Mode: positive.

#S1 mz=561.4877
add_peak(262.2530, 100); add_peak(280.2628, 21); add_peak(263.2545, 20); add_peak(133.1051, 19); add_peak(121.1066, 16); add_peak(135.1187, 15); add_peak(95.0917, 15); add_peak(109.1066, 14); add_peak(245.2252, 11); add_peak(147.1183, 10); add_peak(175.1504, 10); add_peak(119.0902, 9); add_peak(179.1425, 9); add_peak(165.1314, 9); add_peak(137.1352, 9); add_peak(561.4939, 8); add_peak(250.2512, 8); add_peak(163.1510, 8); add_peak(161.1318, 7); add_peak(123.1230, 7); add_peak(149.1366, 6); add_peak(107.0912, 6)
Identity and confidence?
Ion formula probably C36H65O4+. This spectrum alone may not be enough to confirm it. Much of the strong signal is not assigned to this ion. Retention time: 547 s.

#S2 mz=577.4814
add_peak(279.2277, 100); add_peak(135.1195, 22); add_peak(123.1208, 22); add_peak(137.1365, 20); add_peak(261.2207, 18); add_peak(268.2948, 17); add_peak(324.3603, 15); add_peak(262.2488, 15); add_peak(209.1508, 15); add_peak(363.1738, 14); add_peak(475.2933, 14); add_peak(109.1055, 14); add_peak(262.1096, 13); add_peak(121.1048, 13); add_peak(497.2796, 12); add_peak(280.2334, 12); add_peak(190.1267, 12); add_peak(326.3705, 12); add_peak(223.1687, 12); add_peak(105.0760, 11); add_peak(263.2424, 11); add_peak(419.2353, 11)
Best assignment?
Ion formula probably C36H65O5+. Much of the strong signal is not assigned to this ion. Retention time: 531 s.

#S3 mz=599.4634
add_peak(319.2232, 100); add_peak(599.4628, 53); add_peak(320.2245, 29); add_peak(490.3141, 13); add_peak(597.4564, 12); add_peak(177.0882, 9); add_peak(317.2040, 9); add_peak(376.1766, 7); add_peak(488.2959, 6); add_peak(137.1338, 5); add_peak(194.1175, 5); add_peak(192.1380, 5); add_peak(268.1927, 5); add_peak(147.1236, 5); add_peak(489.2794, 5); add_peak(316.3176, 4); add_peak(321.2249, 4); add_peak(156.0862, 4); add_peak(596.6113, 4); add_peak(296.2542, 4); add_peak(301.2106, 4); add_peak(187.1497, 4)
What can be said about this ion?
Ion formula probably C36H64NaO5+. A better scan would help confirm this. Retention time: 533 s.

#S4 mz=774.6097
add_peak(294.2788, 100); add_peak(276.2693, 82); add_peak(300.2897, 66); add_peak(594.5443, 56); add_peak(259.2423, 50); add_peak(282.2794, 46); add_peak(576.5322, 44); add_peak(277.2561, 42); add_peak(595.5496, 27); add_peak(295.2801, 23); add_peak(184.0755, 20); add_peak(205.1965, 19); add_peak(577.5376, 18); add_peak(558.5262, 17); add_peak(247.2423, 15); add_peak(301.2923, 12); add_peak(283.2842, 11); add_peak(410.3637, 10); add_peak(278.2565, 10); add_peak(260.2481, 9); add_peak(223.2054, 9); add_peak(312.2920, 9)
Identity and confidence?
Probably HexCer 37:1;O4, C43H83NO10, as [M+H]+. (p = 0.89). Retention time: 513 s.
Peak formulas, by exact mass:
  594.5443: C37H72NO4+ (loss of C6H12O6)
  576.5322: C41H68O+•
  410.3637: C25H48NO3+
  312.2920: C19H38NO2+
  300.2897: C18H38NO2+
  294.2788: C19H36NO+
  282.2794: C18H36NO+
  277.2561: C19H33O+
  276.2693: C19H34N+
  259.2423: C19H31+
  247.2423: C18H31+
  223.2054: C15H27O+
  205.1965: C15H25+
  184.0755: C12H10NO+

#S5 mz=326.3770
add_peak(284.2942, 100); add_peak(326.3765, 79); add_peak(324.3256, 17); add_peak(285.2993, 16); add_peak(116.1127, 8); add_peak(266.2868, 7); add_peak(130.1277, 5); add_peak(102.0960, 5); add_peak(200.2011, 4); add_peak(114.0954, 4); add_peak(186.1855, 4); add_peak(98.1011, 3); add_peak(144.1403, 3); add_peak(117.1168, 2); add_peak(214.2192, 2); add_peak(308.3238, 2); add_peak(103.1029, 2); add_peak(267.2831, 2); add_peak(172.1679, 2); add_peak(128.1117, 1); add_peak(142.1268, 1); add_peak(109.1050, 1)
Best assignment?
Ion formula probably C22H48N+. A better scan would help confirm this. Retention time: 510 s.

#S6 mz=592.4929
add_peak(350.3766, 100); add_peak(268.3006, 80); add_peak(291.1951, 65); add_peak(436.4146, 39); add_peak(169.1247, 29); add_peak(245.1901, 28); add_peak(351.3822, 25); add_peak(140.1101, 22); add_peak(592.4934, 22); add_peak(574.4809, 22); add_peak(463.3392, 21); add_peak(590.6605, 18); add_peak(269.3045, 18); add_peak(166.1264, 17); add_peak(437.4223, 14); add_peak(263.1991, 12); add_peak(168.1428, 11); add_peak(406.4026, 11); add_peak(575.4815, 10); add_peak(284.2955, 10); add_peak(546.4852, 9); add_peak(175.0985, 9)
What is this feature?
Ion formula probably C36H66NO5+. Another ion of the same compound would help confirm this. Retention time: 551 s.

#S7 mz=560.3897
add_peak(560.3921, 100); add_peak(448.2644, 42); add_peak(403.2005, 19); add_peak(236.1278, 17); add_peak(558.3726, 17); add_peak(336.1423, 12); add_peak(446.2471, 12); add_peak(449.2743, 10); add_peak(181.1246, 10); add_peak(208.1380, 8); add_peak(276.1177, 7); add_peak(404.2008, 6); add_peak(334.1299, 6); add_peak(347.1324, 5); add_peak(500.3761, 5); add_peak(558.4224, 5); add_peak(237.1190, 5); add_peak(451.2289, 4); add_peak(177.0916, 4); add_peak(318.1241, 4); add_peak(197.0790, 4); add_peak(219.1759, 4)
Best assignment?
Ion formula probably C31H55NNaO6+. A better scan would help confirm this. Retention time: 496 s.

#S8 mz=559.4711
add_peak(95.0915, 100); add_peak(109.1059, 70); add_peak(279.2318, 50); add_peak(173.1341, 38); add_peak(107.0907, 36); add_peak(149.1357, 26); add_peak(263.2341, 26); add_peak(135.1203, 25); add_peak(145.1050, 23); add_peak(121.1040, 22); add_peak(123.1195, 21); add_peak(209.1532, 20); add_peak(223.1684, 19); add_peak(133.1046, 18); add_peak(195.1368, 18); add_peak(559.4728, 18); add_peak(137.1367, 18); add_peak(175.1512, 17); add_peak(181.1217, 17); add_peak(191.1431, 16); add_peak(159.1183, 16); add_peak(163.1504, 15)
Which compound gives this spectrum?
Ion formula probably C36H63O4+. Another ion of the same compound would help confirm this. Much of the strong signal is not assigned to this ion. Retention time: 534 s.

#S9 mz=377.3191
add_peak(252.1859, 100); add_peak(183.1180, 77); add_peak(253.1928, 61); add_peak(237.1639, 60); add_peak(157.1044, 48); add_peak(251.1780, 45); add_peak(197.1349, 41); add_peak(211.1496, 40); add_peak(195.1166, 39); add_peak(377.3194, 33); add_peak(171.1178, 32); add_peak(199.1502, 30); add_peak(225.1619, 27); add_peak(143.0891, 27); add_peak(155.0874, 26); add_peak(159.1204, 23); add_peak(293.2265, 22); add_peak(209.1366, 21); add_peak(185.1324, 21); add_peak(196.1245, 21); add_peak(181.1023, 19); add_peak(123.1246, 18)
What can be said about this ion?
Ion formula probably C28H41+. Retention time: 535 s.

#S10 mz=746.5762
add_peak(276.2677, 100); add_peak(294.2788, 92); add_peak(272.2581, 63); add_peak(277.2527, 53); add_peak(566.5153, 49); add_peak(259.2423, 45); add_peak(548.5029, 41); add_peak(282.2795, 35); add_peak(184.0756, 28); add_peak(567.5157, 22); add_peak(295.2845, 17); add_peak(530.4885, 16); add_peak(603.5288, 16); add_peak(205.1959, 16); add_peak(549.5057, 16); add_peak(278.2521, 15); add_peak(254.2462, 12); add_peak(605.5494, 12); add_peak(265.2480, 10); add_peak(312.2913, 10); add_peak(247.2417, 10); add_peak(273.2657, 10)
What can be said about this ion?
Composition C41H80NO10+; not identified further. Likely class: Sphingolipids. (p = 0.99). Retention time: 484 s.
Peak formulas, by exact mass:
  605.5494: C39H73O4+ (loss of C2H7NO6)
  603.5288: C38H69NO4+•
  566.5153: C35H68NO4+ (loss of C6H12O6)
  548.5029: C35H66NO3+ (loss of C6H14O7)
  312.2913: C19H38NO2+
  294.2788: C19H36NO+
  282.2795: C18H36NO+
  277.2527: C19H33O+
  272.2581: C16H34NO2+
  259.2423: C19H31+
  247.2417: C18H31+
  205.1959: C15H25+
  184.0756: C12H10NO+

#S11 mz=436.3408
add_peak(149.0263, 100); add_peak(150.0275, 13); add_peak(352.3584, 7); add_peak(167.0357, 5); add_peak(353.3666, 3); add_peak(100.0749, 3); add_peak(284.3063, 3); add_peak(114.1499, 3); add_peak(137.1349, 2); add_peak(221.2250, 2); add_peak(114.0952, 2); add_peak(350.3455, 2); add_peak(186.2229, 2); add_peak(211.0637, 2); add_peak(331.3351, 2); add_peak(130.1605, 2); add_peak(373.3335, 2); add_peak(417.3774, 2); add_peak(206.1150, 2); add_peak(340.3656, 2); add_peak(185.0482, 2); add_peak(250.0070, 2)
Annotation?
Likely formula C26H42O4 ([M+NH4]+, ion C26H46NO4+). Retention time: 504 s.

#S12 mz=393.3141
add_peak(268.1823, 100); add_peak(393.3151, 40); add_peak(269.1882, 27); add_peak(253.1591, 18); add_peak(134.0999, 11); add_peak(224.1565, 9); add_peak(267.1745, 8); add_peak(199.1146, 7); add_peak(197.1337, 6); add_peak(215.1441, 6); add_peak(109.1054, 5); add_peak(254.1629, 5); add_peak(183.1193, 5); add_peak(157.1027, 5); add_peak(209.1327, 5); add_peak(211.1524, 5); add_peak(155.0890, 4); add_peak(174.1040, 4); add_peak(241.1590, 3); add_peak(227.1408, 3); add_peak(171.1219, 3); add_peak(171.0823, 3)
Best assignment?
Ion formula probably C28H41O+. A better scan would help confirm this. (p = 0.83). Retention time: 539 s.
Peak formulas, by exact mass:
  393.3151: C28H41O+ (precursor)
  268.1823: C19H24O+•
  267.1745: C19H23O+ (loss of C9H18)
  253.1591: C18H21O+ (loss of C10H20)
  215.1441: C15H19O+ (loss of C13H22)
  209.1327: C16H17+ (loss of C12H24O)
  197.1337: C15H17+ (loss of C13H24O)
  157.1027: C12H13+
Ranked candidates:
  Ergosta-4,6,8(14),22-tetraen-3-one, CC(C)C(C)C=CC(C)C1CCC2=C3C=CC4=CC(=O)CCC4(C)C3CCC21C as [M+H]+, p=0.18
  Ergosterol peroxide, CC(C)C(C)C=CC(C)C1CCC2C1(C)CCC1C23C=CC2(CC(O)CCC12C)OO3 as [M+H-2H2O]+, p=0.15
  none of these, p=0.67

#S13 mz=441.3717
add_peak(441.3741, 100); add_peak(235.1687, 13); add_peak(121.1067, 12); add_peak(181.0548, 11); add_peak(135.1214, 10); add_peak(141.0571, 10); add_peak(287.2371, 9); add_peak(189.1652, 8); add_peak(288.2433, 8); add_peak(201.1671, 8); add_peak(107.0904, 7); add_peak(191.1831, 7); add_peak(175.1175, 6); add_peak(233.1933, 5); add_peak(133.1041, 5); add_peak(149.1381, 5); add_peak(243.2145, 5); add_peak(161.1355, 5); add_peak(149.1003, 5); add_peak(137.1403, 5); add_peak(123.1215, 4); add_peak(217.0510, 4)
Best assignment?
Composition C30H49O2+; not identified further. Retention time: 489 s.

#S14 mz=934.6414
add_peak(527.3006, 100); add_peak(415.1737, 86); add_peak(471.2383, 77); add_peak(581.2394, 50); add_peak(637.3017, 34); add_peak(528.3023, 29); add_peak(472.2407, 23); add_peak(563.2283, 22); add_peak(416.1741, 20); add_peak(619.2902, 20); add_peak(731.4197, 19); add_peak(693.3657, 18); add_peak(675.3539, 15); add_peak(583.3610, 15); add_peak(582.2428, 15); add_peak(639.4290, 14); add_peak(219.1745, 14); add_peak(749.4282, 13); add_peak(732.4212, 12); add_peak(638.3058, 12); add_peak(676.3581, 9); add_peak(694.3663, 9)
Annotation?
Ion formula probably C56H88NO10+. Another ion of the same compound would help confirm this. (p = 0.72). Retention time: 522 s.
Peak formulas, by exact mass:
  749.4282: C44H61O10+ (loss of C12H27N)
  693.3657: C40H53O10+
  639.4290: C39H59O7+
  637.3017: C36H45O10+
  581.2394: C32H37O10+
  527.3006: C31H43O7+
  471.2383: C27H35O7+
  415.1737: C30H23O2+
  219.1745: C15H23O+

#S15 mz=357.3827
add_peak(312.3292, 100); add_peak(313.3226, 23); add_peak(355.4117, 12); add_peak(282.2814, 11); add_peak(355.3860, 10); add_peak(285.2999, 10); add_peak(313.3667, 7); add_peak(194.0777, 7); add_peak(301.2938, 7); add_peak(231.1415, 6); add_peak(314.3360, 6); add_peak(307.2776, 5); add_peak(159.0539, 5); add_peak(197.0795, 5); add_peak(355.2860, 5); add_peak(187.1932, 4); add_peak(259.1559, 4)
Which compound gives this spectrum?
Formula candidates: C22H49N2O+ (score 0.11, explains 31%). Mass differences fit C2H7N to 312.3292. Retention time: 519 s.

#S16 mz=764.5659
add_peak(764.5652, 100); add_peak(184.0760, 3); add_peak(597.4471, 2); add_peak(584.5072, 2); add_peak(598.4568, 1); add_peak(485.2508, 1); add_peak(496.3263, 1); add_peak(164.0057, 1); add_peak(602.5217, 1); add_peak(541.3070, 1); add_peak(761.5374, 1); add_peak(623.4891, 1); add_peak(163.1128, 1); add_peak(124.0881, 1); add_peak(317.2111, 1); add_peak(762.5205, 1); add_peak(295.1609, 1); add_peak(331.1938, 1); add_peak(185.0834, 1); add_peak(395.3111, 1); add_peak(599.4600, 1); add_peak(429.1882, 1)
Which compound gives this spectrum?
Mass differences fit C6H10O5 to 602.5217, C6H12O6 to 584.5072. Retention time: 542 s.

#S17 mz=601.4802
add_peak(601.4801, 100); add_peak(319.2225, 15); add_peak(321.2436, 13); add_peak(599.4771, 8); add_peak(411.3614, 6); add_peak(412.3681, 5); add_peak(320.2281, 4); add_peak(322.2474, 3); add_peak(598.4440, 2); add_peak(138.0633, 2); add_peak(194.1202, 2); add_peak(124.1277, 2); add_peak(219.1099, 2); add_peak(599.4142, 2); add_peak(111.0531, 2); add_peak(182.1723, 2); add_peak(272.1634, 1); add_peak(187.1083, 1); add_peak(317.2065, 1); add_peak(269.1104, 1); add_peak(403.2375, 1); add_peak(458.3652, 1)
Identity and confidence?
Ion formula probably C36H66NaO5+. A better scan would help confirm this. Retention time: 549 s.

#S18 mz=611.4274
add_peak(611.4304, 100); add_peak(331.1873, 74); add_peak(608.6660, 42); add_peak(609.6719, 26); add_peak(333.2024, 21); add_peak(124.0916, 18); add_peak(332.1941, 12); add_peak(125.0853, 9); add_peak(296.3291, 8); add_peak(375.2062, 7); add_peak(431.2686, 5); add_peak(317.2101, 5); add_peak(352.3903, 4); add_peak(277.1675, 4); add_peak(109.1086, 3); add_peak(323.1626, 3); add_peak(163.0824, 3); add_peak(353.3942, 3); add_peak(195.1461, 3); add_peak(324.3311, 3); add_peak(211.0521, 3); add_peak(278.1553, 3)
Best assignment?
Ion formula probably C36H60NaO6+. Retention time: 516 s.

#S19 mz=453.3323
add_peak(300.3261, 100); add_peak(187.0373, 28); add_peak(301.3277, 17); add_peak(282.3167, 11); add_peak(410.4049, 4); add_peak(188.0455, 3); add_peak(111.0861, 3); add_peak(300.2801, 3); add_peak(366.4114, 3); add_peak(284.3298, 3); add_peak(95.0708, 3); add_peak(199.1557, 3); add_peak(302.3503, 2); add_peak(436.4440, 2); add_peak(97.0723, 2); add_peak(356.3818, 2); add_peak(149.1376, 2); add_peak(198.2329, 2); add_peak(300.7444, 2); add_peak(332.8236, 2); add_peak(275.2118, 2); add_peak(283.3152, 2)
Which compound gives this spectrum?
Ion formula probably C28H46NaO3+. Another ion of the same compound would help confirm this. Much of the strong signal is not assigned to this ion. Retention time: 553 s.

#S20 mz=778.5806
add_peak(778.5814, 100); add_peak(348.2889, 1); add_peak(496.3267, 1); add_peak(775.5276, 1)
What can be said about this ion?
A weak lead: HexCer 37:2;O3, C43H81NO9, [M+Na]+. A better scan would help confirm this. (p = 0.68). Retention time: 554 s.

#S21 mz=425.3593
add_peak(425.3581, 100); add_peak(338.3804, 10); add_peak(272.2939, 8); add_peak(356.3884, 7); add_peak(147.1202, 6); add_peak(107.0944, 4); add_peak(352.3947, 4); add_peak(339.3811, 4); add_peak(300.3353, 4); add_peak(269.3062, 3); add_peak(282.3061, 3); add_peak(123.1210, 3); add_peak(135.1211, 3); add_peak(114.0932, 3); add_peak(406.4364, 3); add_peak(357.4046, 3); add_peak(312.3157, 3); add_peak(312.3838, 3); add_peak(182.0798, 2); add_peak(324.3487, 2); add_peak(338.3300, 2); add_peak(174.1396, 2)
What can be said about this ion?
Low-mass fragments fit 114.0932 C6H12NO+. Retention time: 517 s.

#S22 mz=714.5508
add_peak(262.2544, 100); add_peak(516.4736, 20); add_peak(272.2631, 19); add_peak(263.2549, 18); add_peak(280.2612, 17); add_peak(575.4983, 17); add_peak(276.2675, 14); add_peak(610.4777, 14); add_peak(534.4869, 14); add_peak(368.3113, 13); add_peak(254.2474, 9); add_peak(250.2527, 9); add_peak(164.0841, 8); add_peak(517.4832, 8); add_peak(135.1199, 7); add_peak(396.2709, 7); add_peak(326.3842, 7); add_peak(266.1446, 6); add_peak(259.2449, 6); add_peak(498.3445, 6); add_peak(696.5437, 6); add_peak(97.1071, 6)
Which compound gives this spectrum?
Probably HexCer 34:2;O3, C40H75NO9, as [M+H]+. (p = 0.70). Retention time: 514 s.
Peak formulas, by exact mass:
  696.5437: C40H74NO8+ (loss of H2O)
  575.4983: C36H65NO4+•
  534.4869: C34H64NO3+ (loss of C6H12O6)
  498.3445: C27H48NO7+
  368.3113: C26H40O+•
  262.2544: C18H32N+
  259.2449: C19H31+
  254.2474: C16H32NO+
  250.2527: C17H32N+

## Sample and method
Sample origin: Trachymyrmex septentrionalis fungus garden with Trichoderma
Acquired on: impact
Study design: Extracts of Trachymyrmex septentrionalis fungus garden and ants (adults, and treated groups) colonized or treated with three Trichoderma strains, compared with PBS control. The design aims to profile metabolites produced by Trichoderma in fungus gardens.
This injection: material: fungus garden; treatment: Trichoderma sp. JKS1884; extract: dichloromethane-methanol 2:1
Title: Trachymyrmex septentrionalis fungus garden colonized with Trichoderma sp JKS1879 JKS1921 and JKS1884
Keywords: Fungus garden, Trichoderma
